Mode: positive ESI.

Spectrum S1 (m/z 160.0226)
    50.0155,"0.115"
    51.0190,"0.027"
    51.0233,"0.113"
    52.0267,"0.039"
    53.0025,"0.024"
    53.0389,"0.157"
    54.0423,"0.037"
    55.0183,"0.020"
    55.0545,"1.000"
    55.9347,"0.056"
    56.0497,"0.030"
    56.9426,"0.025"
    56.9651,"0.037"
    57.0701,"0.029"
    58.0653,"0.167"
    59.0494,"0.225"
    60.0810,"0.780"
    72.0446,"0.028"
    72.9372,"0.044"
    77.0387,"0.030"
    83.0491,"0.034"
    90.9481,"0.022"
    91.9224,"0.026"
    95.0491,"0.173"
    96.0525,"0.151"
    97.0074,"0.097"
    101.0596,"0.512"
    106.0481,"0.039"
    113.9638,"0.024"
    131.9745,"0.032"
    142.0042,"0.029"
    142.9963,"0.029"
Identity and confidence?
Formula: undetermined. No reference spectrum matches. Eluted at 98 s.

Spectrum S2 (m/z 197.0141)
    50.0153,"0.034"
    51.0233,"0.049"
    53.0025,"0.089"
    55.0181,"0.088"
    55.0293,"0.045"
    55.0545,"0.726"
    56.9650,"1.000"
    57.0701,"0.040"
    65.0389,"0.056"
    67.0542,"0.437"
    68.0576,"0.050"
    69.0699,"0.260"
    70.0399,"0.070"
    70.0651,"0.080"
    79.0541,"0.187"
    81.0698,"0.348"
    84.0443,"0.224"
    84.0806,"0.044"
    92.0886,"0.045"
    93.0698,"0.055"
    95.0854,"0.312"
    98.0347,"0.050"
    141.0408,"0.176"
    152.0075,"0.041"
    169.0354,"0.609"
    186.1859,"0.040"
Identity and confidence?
Low-mass fragments fit 70.0399 C2H4N3+. Formula: undetermined. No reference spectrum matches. Eluted at 98 s.

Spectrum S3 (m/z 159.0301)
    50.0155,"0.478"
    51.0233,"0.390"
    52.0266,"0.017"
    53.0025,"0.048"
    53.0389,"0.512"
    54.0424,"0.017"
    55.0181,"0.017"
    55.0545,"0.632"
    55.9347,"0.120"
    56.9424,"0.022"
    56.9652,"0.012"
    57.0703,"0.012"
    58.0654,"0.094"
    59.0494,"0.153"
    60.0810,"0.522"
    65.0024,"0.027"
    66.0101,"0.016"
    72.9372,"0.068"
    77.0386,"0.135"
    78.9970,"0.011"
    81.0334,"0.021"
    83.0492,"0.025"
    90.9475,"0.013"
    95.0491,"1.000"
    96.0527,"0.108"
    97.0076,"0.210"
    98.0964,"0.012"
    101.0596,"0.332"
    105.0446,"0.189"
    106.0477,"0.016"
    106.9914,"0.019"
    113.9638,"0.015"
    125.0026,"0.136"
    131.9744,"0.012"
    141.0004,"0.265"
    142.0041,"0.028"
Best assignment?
Composition C6H8NO2S+; not identified further. Likely class: Benzene and substituted derivatives. What was isolated is the M+1 isotope of that ion. Eluted at 97 s.

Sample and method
Organism or sample type: Homo sapiens
MS platform: Q Exactive
Material: plasma
Clinical group: first episode psychosis
Project: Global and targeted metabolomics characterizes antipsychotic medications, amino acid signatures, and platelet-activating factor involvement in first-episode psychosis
